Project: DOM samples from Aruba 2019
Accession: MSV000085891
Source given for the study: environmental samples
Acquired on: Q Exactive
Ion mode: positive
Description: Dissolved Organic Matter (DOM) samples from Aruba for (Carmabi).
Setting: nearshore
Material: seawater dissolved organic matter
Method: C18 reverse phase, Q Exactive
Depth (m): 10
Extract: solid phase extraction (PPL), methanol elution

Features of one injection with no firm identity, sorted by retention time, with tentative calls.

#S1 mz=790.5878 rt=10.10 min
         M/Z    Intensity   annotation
    117.0912         1000   C6H13O2+
    175.1329          386   C9H19O3+
    115.0756          216   C6H11O2+
    233.1746          150  C12H25O4+
     99.0809           68    C6H11O+
    101.0966           47    C6H13O+
     97.0652           44     C6H9O+
    291.2162           29
     87.0444           28
    157.1226           28
    159.1381           23
Result: [M+NH4]+ of C39H80O14, probably CC(O)COC(C)COC(C)COC(C)COC(C)COC(C)COC(C)COC(C)COC(C)COC(C)COC(C)COC(C)COC(C)CO. Class: Organooxygen compounds.
Possible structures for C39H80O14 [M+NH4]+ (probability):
CC(O)COC(C)COC(C)COC(C)COC(C)COC(C)COC(C)COC(C)COC(C)COC(C)COC(C)COC(C)COC(C)CO 0.76
not listed 0.24

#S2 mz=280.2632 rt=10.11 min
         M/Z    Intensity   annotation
    150.0267         1000
    149.0233          988
     95.0860          508     C7H11+
     81.0704          475      C6H9+
    109.1015          342     C8H13+
    245.2263          267    C18H29+
     83.0861          235     C6H11+
    263.2368          234   C18H31O+
     97.1016          181     C7H13+
    133.1012          178    C10H13+
    123.1170          160     C9H15+
    280.2633          159 C18H34NO+ (precursor)
    121.1014          147     C9H13+
    119.0857          132     C9H11+
Result: Best ion formula, uncertain: C18H34NO+.

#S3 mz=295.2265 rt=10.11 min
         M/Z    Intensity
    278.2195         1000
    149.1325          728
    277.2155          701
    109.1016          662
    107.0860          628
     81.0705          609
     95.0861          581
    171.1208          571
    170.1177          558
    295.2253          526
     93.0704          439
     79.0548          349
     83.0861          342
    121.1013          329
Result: Neutral losses: H2O to 277.2155. Low-mass fragments fit 149.1325 C11H17+, 121.1013 C9H13+, 109.1016 C8H13+, 107.0860 C8H11+, 95.0861 C7H11+, 93.0704 C7H9+, 83.0861 C6H11+, 81.0705 C6H9+, 79.0548 C6H7+.

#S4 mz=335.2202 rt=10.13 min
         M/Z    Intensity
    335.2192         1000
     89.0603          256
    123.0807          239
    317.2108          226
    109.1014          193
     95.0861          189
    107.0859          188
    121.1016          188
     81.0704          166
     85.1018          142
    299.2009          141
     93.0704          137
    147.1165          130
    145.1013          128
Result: Neutral losses: H2O to 317.2108, 2 H2O to 299.2009. Low-mass fragments fit 145.1013 C11H13+, 123.0807 C8H11O+, 121.1016 C9H13+, 109.1014 C8H13+, 107.0859 C8H11+, 95.0861 C7H11+, 93.0704 C7H9+, 89.0603 C4H9O2+, 81.0704 C6H9+.

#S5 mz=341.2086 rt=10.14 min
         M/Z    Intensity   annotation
    341.2090         1000 C20H30NaO3+ (precursor)
    109.1015          211     C8H13+
     95.0860          151     C7H11+
     81.0705          111      C6H9+
    137.1326          105    C10H17+
    107.0859           96     C8H11+
    121.1015           95     C9H13+
    135.1170           90    C10H15+
    123.1170           89     C9H15+
    119.0858           71     C9H11+
    323.2585           65
     83.0862           62     C6H11+
    149.1322           57    C11H17+
     93.0706           55      C7H9+
Result: C20H30NaO3+; most likely C20H30O3 as [M+Na]+. No structure assigned.

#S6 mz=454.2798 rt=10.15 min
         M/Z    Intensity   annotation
    234.1570         1000
    282.2793          612  C18H36NO+
    233.1537          462  C15H21O2+
    404.1789          396
    317.2113          304  C20H29O3+
     95.0860          209     C7H11+
    109.1016          191     C8H13+
    131.0492          182     C9H7O+
    422.2065          172
    299.2001          156
     81.0705          155      C6H9+
    161.1329          143    C12H17+
    119.0858          139     C9H11+
    271.2063          139   C19H27O+
Result: Composition C24H40NO7+; not identified further. Class: Prenol lipids. A better scan would help confirm this.

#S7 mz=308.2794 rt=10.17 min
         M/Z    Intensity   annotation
    151.0965         1000   C6H15O4+
     89.0603          965
     85.1018          415     C6H13+
    291.2530          315  C16H35O4+
    133.0861          294
    234.1571          253
    107.0707           68   C4H11O3+
    233.1536           55
     98.9846           41
     83.0861           38
     99.1173           25
    229.2169           21
Result: [M+NH4]+ of C16H34O4; a weak lead is 2-[2-(2-decoxyethoxy)ethoxy]ethanol, CCCCCCCCCCOCCOCCOCCO or something close to it.
Possible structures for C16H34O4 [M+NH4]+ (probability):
2-[2-(2-decoxyethoxy)ethoxy]ethanol, CCCCCCCCCCOCCOCCOCCO 0.56
2-[2-[2-(8-methylnonoxy)ethoxy]ethoxy]ethanol, CC(C)CCCCCCCOCCOCCOCCO 0.11
not listed 0.33

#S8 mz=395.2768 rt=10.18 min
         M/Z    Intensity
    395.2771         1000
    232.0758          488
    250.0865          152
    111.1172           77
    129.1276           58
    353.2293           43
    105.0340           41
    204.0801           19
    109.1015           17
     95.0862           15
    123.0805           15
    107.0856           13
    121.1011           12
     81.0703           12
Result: Best ion formula, uncertain: C21H40NaO5+. This ion alone may not settle the call.

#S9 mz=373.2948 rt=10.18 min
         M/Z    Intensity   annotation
    187.1118         1000   C13H15O+
    295.2270          114  C18H31O3+
    253.1957           81
    277.2163           79  C18H29O2+
    269.1898           73
    199.1121           53
     95.0861           42     C7H11+
    227.1425           38
    121.1014           32
    213.1276           31
    109.1017           31
    211.1501           30
    107.0860           29
     81.0702           27
Result: Best ion formula, uncertain: C21H41O5+. This ion alone may not settle the call.

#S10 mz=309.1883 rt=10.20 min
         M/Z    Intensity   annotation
    111.1172         1000     C8H15+
    291.1957          333
     98.9846          179
     95.0860          175     C7H11+
    109.1015          160     C8H13+
     81.0706          135      C6H9+
     89.0602          122
    107.0859          112     C8H11+
     83.0862           97     C6H11+
    165.0909           96  C10H13O2+
    291.2318           91
    151.0968           84
     93.0705           83      C7H9+
    121.1016           70     C9H13+
Result: Best ion formula, uncertain: C18H29O2S+. This ion alone may not settle the call.

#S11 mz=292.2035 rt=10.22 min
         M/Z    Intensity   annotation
    180.0784         1000 C6H15NO3P+
     98.0006          358
    236.1409          144 C10H23NO3P+
    292.2029           53 C14H31NO3P+ (precursor)
Result: C14H31NO3P+; most likely C14H30NO3P as [M+H]+. No structure assigned.
Possible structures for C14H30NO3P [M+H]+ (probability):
N-[bis[(2-methylpropan-2-yl)oxy]phosphoryl]cyclohexanamine, CC(C)(C)OP(=O)(NC1CCCCC1)OC(C)(C)C 0.10
N-dibutoxyphosphorylcyclohexanamine, CCCCOP(=O)(NC1CCCCC1)OCCCC 0.07
not listed 0.83

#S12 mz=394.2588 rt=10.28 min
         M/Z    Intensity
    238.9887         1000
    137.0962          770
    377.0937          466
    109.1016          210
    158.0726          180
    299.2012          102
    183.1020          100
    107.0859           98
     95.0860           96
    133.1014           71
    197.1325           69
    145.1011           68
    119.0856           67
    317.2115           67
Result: C22H36NO5+; most likely C22H32O5 as [M+NH4]+. No structure assigned.

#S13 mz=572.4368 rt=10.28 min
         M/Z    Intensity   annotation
     89.0602         1000    C4H9O2+
    133.0860          494   C6H13O3+
     85.1017          230     C6H13+
    177.1122          132   C8H17O4+
    117.0912           70   C6H13O2+
     87.0446           68    C4H7O2+
    229.2163           65  C14H29O2+
    555.4112           48 C28H59O10+
    273.2427           31
     83.0861           29
    415.2535           25
    221.1385           24
     99.1173           23
    185.1901           21
Result: [M+NH4]+ of C28H58O10; a weak lead is CCCCCCCCCCOCCOCCOCCOCCOCCOCCOCCOCCOCCO or something close to it. Class: Organooxygen compounds.
Possible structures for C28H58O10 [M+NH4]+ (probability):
CCCCCCCCCCOCCOCCOCCOCCOCCOCCOCCOCCOCCO 0.52
CC(C)CCCCCCCOCCOCCOCCOCCOCCOCCOCCOCCOCCO 0.04
not listed 0.44

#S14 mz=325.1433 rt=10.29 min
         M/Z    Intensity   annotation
    179.0856         1000    C14H11+
    209.1172          436  C12H17O3+
    237.1120          401  C13H17O4+
    207.1171          321    C16H15+
    289.2165          281
    205.0650          246    C15H9O+
    223.0754          139  C15H11O2+
    307.2274          130
    121.1016          115     C9H13+
    290.2196          114
     95.0860          109     C7H11+
    109.1017           96     C8H13+
     93.0703           86      C7H9+
    237.0907           77  C16H13O2+
Result: C20H21O4+; most likely C20H20O4 as [M+H]+. No structure assigned.

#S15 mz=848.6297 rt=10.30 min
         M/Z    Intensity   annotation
    117.0913         1000   C6H13O2+
    175.1329          361   C9H19O3+
    115.0757          246   C6H11O2+
    233.1748          141  C12H25O4+
     99.0809           69    C6H11O+
    101.0966           61    C6H13O+
     97.0652           41     C6H9O+
     87.0446           40
    291.2163           28
    157.1221           26
    447.3484           25
Result: [M+NH4]+ of C42H86O15, probably CC(O)COC(C)COC(C)COC(C)COC(C)COC(C)COC(C)COC(C)COC(C)COC(C)COC(C)COC(C)COC(C)COC(C)CO. Class: Organooxygen compounds.
Possible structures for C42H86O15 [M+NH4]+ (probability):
CC(O)COC(C)COC(C)COC(C)COC(C)COC(C)COC(C)COC(C)COC(C)COC(C)COC(C)COC(C)COC(C)COC(C)CO 0.78
not listed 0.22

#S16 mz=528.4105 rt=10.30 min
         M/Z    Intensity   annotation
     89.0602         1000    C4H9O2+
    133.0860          548   C6H13O3+
     85.1017          225     C6H13+
    177.1122          146   C8H17O4+
    511.3843           93  C26H55O9+
    229.2162           87  C14H29O2+
    117.0912           71   C6H13O2+
     87.0446           59    C4H7O2+
    371.2274           46  C16H35O9+
    273.2424           45  C16H33O3+
    221.1383           31
     83.0862           30
    141.1638           25
     99.1173           23
Result: [M+NH4]+ of C26H54O9; a weak lead is CCCCCCCCCCOCCOCCOCCOCCOCCOCCOCCOCCO or something close to it. Class: Organooxygen compounds.
Possible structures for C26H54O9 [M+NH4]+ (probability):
CCCCCCCCCCOCCOCCOCCOCCOCCOCCOCCOCCO 0.70
not listed 0.30

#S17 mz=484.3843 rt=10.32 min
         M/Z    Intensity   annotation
     89.0603         1000    C4H9O2+
    133.0861          573   C6H13O3+
     85.1018          230     C6H13+
    177.1122          151   C8H17O4+
    467.3582          149  C24H51O8+
    327.2014           93  C14H31O8+
    229.2163           74  C14H29O2+
    273.2425           55
    117.0912           51   C6H13O2+
     87.0446           38
     83.0861           35
    221.1383           29
    141.1636           26
    239.1490           26
Result: [M+NH4]+ of C24H50O8; a weak lead is CCCCCCCCCCOCCOCCOCCOCCOCCOCCOCCO or something close to it. Class: Organooxygen compounds.
Possible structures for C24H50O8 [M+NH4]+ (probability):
CCCCCCCCCCOCCOCCOCCOCCOCCOCCOCCO 0.66
not listed 0.34

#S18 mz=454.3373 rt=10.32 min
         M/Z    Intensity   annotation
    103.0394         1000    C4H7O3+
     89.0603          562    C4H9O2+
    103.0758          278   C5H11O2+
     85.1018          242     C6H13+
    147.1016          204   C7H15O3+
     87.0446          184    C4H7O2+
    133.0860          172   C6H13O3+
    297.1545          110  C12H25O8+
    229.2163           95  C14H29O2+
    131.0704           93   C6H11O3+
    147.0653           90   C6H11O4+
    177.1124           78   C8H17O4+
    251.1488           66  C11H23O6+
    437.3088           62
Result: [M+NH4]+ of C22H44O8; a weak lead is CCCCCCCCCCOCCOCCOCCOCCOCCOCC(=O)O or something close to it.
Possible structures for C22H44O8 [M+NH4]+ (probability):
CCCCCCCCCCOCCOCCOCCOCCOCCOCC(=O)O 0.55
not listed 0.45

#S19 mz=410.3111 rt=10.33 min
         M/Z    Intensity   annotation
    103.0394         1000    C4H7O3+
    103.0757          805   C5H11O2+
     89.0602          458    C4H9O2+
     85.1017          279     C6H13+
    133.0860          247   C6H13O3+
    207.1227          200   C9H19O5+
     87.0446          192    C4H7O2+
    121.0862          156   C5H13O3+
    253.1282          149  C10H21O7+
    131.0704          135   C6H11O3+
    393.2827          108
    147.0652          102   C6H11O4+
    235.1175          100
    147.1015           82   C7H15O3+
Result: [M+NH4]+ of C20H40O7; a weak lead is 2-[2-[2-[2-(2-decoxyethoxy)ethoxy]ethoxy]ethoxy]acetic acid, CCCCCCCCCCOCCOCCOCCOCCOCC(=O)O or something close to it. Class: Carboxylic acids and derivatives.
Possible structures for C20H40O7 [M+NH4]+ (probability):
2-[2-[2-[2-(2-decoxyethoxy)ethoxy]ethoxy]ethoxy]acetic acid, CCCCCCCCCCOCCOCCOCCOCCOCC(=O)O 0.63
not listed 0.37

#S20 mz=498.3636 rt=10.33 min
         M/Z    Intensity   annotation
    173.1538         1000  C10H21O2+
     89.0602          703    C4H9O2+
    103.0394          528    C4H7O3+
    133.0860          506   C6H13O3+
    115.1121          482    C7H15O+
    117.0913          477   C6H13O2+
     85.1019          305     C6H13+
    107.0494          259     C7H7O+
    109.1016          173     C8H13+
    177.1124          157   C8H17O4+
     95.0860          152     C7H11+
     87.0447          152    C4H7O2+
     79.0549          149      C6H7+
     83.0860          132     C6H11+
Result: [M+NH4]+ of C24H48O9; a weak lead is CCCCCCCCCCOCCOCCOCCOCCOCCOCCOCC(=O)O or something close to it. A better scan would help confirm this.
Possible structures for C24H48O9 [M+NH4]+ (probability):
CCCCCCCCCCOCCOCCOCCOCCOCCOCCOCC(=O)O 0.58
not listed 0.42

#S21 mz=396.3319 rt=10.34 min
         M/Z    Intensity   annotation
     89.0603         1000    C4H9O2+
    133.0860          565   C6H13O3+
    379.3055          292  C20H43O6+
    239.1489          250  C10H23O6+
     85.1018          214     C6H13+
    177.1122          100   C8H17O4+
    229.2162           63
    151.0965           43   C6H15O4+
    195.1227           33
     83.0861           32
    273.2423           28
    107.0706           24
    117.0912           22
     99.1173           21
Result: [M+NH4]+ of C20H42O6; a weak lead is 2-[2-[2-[2-(2-decoxyethoxy)ethoxy]ethoxy]ethoxy]ethanol, CCCCCCCCCCOCCOCCOCCOCCOCCO or something close to it. Class: Organooxygen compounds.
Possible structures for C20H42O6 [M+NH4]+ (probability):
2-[2-[2-[2-(2-decoxyethoxy)ethoxy]ethoxy]ethoxy]ethanol, CCCCCCCCCCOCCOCCOCCOCCOCCO 0.51
CCCCC(C)CCCCOCCOCCOCCOCCOCCO 0.06
CCCCCCC(C)CCOCCOCCOCCOCCOCCO 0.05
CC(C)CCCCCCCOCCOCCOCCOCCOCCO 0.04
CCCCCC(C)CCCOCCOCCOCCOCCOCCO 0.04
not listed 0.30

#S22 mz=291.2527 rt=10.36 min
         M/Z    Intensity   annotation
     89.0603         1000
    151.0966          344   C6H15O4+
    203.0889          267
     85.1017          250     C6H13+
    217.1042          219
    133.0860          212
    189.0731          183
    175.0576          153
    231.1196           94
    161.0423           89
    109.1015           75     C8H13+
     95.0860           75     C7H11+
     83.0856           65     C6H11+
    107.0851           65     C8H11+
Result: [M+H]+ of C16H34O4; a weak lead is 2-[2-(2-decoxyethoxy)ethoxy]ethanol, CCCCCCCCCCOCCOCCOCCO or something close to it. Class: Organooxygen compounds.
Possible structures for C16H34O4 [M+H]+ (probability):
2-[2-(2-decoxyethoxy)ethoxy]ethanol, CCCCCCCCCCOCCOCCOCCO 0.53
2-[2-[2-(8-methylnonoxy)ethoxy]ethoxy]ethanol, CC(C)CCCCCCCOCCOCCOCCO 0.07
2-[2-[2-(3-methylnonoxy)ethoxy]ethoxy]ethanol, CCCCCCC(C)CCOCCOCCOCCO 0.03
2-[2-[2-(7-methylnonoxy)ethoxy]ethoxy]ethanol, CCC(C)CCCCCCOCCOCCOCCO 0.03
not listed 0.34

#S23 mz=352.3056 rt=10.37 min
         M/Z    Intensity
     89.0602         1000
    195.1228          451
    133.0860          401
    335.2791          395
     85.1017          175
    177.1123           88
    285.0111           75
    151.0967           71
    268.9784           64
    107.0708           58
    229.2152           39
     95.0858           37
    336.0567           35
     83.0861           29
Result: Neutral losses: NH3 to 335.2791. Low-mass fragments fit 151.0967 C6H15O4+, 133.0860 C6H13O3+, 107.0708 C4H11O3+, 89.0602 C4H9O2+, 85.1017 C6H13+.

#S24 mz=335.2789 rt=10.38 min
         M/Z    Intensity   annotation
     95.0861         1000     C7H11+
    109.1016          636     C8H13+
     81.0706          583      C6H9+
    246.2297          502
    264.2400          483
    121.1015          459     C9H13+
    107.0859          423     C8H11+
    281.2672          423
    317.2122          396
    119.0859          371     C9H11+
    133.1013          363    C10H13+
     93.0705          337      C7H9+
    135.1172          331    C10H15+
    161.1324          326    C12H17+
Result: C18H39O5+; most likely C18H38O5 as [M+H]+. No structure assigned. Class: Organooxygen compounds. A better scan would help confirm this.
Possible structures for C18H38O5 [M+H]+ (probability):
2-[2-[2-(2-decoxyethoxy)ethoxy]ethoxy]ethanol, CCCCCCCCCCOCCOCCOCCOCCO 0.23
not listed 0.77

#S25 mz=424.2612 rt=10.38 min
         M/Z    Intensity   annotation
    169.0416         1000  C9H10ClO+
    168.0575          695  C9H11ClN+
    392.2351          519 C23H35ClNO2+
    186.0681          332 C9H13ClNO+
    105.0703           87      C8H9+
    424.2618           84 C24H39ClNO3+ (precursor)
     95.0860           76     C7H11+
     81.0706           68      C6H9+
    109.1016           59     C8H13+
    133.0648           43     C9H9O+
    103.0395           40
    133.1011           39
    149.0237           39
    189.1644           39
Result: [M+H]+ of C24H38ClNO3; a weak lead is Malyngamide K, CCCCCCCC(CC=CCCC(=O)NCC(=CCl)C1=CCCCC1=O)OC or something close to it. Class: Organooxygen compounds.
Possible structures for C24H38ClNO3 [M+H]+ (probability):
Malyngamide K, CCCCCCCC(CC=CCCC(=O)NCC(=CCl)C1=CCCCC1=O)OC 0.59
CCCCCCCC(CC=CCNC(=O)CCC(=CCl)C1=CCCCC1=O)OC 0.06
not listed 0.35

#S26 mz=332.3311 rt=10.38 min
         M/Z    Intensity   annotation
    332.3310         1000 C23H42N+ (precursor)
     91.0547          530      C7H7+
    240.2684          304   C16H34N+
Result: [M]+ of C23H42N: Benzyl-dimethyl-tetradecylammonium, CCCCCCCCCCCCCC[N+](C)(C)Cc1ccccc1, or an isomer much like it. Class: Benzene and substituted derivatives.
Possible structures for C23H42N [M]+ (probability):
Benzyl-dimethyl-tetradecylammonium, CCCCCCCCCCCCCC[N+](C)(C)Cc1ccccc1 0.97
not listed 0.03

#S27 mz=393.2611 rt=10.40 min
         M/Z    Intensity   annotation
    393.2606         1000 C21H38NaO5+ (precursor)
    127.1119          622    C8H15O+
    109.1013          115     C8H13+
    149.0237          115
     95.0861           90     C7H11+
    150.0267           82
     81.0705           76      C6H9+
    123.0805           76    C8H11O+
    121.1017           73     C9H13+
    133.1015           69    C10H13+
     93.0702           66      C7H9+
    119.0855           55     C9H11+
    133.0860           53
    107.0857           50     C8H11+
Result: Best ion formula, uncertain: C21H38NaO5+. This ion alone may not settle the call.

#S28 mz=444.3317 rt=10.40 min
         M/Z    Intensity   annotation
    315.1800         1000  C16H27O6+
     89.0602          632
    121.0650          627     C8H9O+
    133.0860          495
    165.0910          440  C10H13O2+
    199.0729          411
    299.1616          296
    427.3053          234  C24H43O6+
    209.1171          191  C12H17O3+
    277.2160          173
    233.1899          165   C16H25O+
    399.2506          152
    147.0804          100   C10H11O+
    177.1123           83
Result: [M+NH4]+ of C24H42O6; a weak lead is CC(C)(C)CC(C)(C)c1ccc(OCCOCCOCCOCCOCCO)cc1 or something close to it. Class: Benzene and substituted derivatives.
Possible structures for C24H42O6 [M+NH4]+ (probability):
CC(C)(C)CC(C)(C)c1ccc(OCCOCCOCCOCCOCCO)cc1 0.35
not listed 0.65

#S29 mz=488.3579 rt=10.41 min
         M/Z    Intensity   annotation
     89.0603         1000
    133.0861          850
    121.0650          780     C8H9O+
    359.2068          720 C18H31O7+ (piece *c1ccc(OCCOCCOCCOCCOCCOCCO)cc1)
    165.0911          617  C10H13O2+
    471.3315          491  C26H47O7+
    277.2166          422
    233.1908          332 C16H25O+ (piece *CCOc1ccc(C(C)(C)CC(C)(C)C)cc1)
    147.0806          257   C10H11O+
    177.1125          186
    209.1178          138  C12H17O3+
     93.0704          126      C7H9+
     87.0447          124    C4H7O2+
    149.0965           96   C10H13O+
Result: [M+NH4]+ of C26H46O7, probably CC(C)(C)CC(C)(C)c1ccc(OCCOCCOCCOCCOCCOCCO)cc1. Class: Benzene and substituted derivatives.
Possible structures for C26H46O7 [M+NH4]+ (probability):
CC(C)(C)CC(C)(C)c1ccc(OCCOCCOCCOCCOCCOCCO)cc1 0.76
not listed 0.24
